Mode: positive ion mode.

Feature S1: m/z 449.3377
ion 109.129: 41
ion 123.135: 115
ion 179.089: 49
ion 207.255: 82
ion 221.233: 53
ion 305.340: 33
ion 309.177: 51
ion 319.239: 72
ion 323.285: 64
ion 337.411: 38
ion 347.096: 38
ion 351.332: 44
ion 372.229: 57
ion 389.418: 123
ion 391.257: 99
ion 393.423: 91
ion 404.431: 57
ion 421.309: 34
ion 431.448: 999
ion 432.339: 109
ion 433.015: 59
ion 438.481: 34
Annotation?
Tentative composition C26H45N2O4+. A better scan would help confirm this. Much of the strong signal is not assigned to this ion. Observed at 40.9 min.

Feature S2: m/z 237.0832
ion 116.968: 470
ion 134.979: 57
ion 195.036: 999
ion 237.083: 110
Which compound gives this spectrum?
Likely calcium adduct ion: CaC8H21O3S+. Observed at 42.1 min.

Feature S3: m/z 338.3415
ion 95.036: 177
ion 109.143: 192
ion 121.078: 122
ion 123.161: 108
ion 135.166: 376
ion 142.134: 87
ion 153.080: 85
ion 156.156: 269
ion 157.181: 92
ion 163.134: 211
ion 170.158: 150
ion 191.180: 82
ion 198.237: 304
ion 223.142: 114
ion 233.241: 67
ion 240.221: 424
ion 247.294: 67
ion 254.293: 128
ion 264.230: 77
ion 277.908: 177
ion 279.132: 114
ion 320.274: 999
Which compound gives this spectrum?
Composition C22H44NO+; not identified further. A better scan would help confirm this. Much of the strong signal is not assigned to this ion. Observed at 42.1 min.

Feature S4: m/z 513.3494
ion 401.224: 138 (C24H34O3P+)
ion 457.287: 999 (C28H42O3P+ (loss of C4H8))
ion 513.349: 197 (precursor)
Annotation?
Tentative composition C32H50O3P+. Observed at 40.9 min.
Chance of each structure for C32H49O3P [M+H]+: CC(C)COp1oc2c(C(C)(C)C)cc(C(C)(C)C)cc2c2cc(C(C)(C)C)cc(C(C)(C)C)c2o1: 12% | CCCCOp1oc2c(C(C)(C)C)cc(C(C)(C)C)cc2c2cc(C(C)(C)C)cc(C(C)(C)C)c2o1 (in silico): 8% | CC(C)COp1oc2c(CC(C)C)cc(CC(C)C)cc2c2cc(CC(C)C)cc(CC(C)C)c2o1: 4% | none of these: 76%

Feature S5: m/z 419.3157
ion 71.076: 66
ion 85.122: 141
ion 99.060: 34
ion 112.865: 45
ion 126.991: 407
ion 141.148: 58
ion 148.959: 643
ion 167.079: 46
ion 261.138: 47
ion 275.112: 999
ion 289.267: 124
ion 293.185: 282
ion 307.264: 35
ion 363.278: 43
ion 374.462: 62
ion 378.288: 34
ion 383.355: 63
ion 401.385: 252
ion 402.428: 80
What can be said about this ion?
Composition C26H43O4+; not identified further. A better scan would help confirm this. Much of the strong signal is not assigned to this ion. Observed at 41.2 min.

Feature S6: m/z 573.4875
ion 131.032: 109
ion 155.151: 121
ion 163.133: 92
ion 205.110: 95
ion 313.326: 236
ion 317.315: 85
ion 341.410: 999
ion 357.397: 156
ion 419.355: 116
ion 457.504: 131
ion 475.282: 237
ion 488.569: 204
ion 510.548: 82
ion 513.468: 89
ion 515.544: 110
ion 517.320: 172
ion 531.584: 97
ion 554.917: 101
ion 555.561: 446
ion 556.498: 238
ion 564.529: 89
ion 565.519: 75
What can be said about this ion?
Tentative composition C37H65O4+. A better scan would help confirm this. Much of the strong signal is not assigned to this ion. Observed at 42.2 min.

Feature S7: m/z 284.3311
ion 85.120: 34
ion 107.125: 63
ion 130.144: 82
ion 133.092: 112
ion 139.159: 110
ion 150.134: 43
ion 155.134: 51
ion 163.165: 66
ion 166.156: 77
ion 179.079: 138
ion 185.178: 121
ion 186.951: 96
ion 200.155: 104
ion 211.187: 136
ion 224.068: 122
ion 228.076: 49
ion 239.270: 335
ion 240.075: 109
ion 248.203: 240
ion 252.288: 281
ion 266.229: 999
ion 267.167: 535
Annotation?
Tentative composition C19H42N+. Much of the strong signal is not assigned to this ion. Observed at 41.4 min.

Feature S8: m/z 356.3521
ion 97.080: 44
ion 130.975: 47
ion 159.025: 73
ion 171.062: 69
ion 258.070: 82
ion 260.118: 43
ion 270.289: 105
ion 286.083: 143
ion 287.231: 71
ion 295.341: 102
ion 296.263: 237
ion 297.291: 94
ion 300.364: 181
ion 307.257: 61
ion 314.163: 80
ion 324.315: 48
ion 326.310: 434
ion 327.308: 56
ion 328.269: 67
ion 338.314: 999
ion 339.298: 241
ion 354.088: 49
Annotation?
Tentative composition C22H46NO2+. Much of the strong signal is not assigned to this ion. Observed at 41.2 min.

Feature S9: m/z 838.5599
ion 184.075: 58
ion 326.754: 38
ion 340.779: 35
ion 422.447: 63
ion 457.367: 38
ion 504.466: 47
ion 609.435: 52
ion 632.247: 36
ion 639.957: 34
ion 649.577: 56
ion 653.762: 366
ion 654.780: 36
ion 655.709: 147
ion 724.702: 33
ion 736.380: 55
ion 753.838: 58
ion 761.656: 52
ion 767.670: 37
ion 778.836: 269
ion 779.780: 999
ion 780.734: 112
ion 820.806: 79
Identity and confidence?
Tentative composition C46H81NO10P+. Much of the strong signal is not assigned to this ion. Observed at 40.5 min.

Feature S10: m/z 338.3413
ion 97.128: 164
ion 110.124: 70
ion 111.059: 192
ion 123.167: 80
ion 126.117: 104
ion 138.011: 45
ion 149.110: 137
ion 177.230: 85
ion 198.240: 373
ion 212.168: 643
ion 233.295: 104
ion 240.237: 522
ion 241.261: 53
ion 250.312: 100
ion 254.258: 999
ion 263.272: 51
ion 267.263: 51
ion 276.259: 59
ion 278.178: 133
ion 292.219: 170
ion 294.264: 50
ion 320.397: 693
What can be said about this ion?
Composition C22H44NO+; not identified further. A better scan would help confirm this. Much of the strong signal is not assigned to this ion. Observed at 41.0 min.

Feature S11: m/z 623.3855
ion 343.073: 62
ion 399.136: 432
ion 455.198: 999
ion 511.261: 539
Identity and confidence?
Formula candidates: C38H56O5P+, score 0.33. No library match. Observed at 42.4 min.

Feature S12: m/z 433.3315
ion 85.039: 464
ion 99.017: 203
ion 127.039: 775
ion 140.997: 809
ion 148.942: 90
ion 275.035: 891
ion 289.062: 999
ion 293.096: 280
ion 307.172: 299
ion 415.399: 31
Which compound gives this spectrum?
Low-mass fragments fit 127.039 C6H7O3+, 85.039 C3H5N2O+. No confident formula. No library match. Observed at 41.5 min.

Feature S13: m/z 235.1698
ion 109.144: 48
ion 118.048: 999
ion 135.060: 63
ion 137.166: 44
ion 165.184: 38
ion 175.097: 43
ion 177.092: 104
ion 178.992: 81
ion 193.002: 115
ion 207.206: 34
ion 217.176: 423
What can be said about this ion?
Tentative composition C15H23O2+. A better scan would help confirm this. Much of the strong signal is not assigned to this ion. Observed at 42.2 min.

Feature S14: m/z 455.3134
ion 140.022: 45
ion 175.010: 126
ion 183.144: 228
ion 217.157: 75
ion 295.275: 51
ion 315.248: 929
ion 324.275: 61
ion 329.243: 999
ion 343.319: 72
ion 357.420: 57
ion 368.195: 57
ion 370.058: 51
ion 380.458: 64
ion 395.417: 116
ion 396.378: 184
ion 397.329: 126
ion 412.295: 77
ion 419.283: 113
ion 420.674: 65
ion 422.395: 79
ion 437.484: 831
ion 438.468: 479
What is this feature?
Tentative composition C27H44NaO4+. Another ion of the same compound would help confirm this. Observed at 41.9 min.

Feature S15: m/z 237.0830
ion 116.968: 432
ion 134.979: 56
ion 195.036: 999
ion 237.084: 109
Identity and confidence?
Likely calcium adduct ion: CaC8H21O3S+. Observed at 41.1 min.

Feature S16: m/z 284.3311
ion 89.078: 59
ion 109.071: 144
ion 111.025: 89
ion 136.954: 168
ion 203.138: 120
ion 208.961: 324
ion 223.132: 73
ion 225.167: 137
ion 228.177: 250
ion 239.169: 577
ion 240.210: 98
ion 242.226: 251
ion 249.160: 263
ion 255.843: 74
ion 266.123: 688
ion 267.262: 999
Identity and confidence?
Tentative composition C19H42N+. Much of the strong signal is not assigned to this ion. Observed at 42.4 min.

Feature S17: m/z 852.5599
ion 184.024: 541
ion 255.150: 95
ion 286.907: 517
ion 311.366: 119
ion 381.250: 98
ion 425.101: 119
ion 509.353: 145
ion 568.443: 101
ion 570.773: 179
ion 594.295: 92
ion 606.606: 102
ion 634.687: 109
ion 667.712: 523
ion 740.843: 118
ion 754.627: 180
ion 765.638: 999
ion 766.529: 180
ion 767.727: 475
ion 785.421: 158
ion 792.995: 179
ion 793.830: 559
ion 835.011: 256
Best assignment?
Tentative composition C43H83NO13P+. Another ion of the same compound would help confirm this. Much of the strong signal is not assigned to this ion. Observed at 41.9 min.

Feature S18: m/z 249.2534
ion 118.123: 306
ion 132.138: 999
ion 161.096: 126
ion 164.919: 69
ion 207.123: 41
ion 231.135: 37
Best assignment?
Low-mass fragments fit 132.138 C7H18NO+, 118.123 C6H16NO+. No confident formula. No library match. Observed at 41.7 min.

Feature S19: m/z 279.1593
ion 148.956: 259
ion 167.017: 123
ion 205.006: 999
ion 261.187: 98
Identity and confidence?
Composition C16H23O4+; not identified further. A better scan would help confirm this. Much of the strong signal is not assigned to this ion. Observed at 41.2 min.

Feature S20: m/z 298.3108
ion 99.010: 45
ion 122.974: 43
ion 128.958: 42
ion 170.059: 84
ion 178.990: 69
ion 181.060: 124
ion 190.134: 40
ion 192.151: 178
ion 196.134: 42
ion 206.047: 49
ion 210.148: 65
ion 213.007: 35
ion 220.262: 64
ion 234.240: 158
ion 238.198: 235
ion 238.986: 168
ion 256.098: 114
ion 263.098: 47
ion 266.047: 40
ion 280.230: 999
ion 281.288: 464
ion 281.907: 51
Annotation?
Tentative composition C19H40NO+. Much of the strong signal is not assigned to this ion. Observed at 41.6 min.

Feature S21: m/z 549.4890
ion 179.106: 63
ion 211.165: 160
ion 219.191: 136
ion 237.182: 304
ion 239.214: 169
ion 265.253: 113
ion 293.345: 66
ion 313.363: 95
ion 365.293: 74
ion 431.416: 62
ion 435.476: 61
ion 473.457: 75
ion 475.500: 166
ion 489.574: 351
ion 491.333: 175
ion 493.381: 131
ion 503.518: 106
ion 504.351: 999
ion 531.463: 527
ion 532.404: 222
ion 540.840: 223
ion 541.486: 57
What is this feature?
Tentative composition C35H65O4+. A better scan would help confirm this. Much of the strong signal is not assigned to this ion. Observed at 40.8 min.

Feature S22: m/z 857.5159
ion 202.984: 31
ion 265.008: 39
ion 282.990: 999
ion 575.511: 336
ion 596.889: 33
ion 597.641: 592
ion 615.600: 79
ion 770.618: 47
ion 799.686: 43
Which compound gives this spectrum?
Tentative composition C43H79NaO13P+. Observed at 42.1 min.

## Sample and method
Sample origin: Homo sapiens
Instrument: LTQ Orbitrap Velos
Material: primary lung fibroblasts
Treatment: icMERS-CoV infection
Method: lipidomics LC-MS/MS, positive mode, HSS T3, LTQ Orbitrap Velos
Time: 0 h
Project: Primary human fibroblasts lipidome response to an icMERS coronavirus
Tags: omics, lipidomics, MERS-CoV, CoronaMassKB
